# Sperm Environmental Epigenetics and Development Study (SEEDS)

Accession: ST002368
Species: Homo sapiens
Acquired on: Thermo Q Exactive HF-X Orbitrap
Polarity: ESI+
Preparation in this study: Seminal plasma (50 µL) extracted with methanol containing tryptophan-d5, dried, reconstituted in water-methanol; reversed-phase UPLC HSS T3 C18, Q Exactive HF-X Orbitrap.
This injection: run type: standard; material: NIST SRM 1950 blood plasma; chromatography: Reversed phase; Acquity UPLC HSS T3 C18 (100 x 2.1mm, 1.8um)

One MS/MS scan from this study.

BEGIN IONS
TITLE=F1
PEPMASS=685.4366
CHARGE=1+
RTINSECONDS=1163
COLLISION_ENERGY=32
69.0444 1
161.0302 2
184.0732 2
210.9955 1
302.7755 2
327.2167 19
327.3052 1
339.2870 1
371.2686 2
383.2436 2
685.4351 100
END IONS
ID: Composition C42H63NaO4P+; not identified further. Another ion of the same compound would help confirm this.
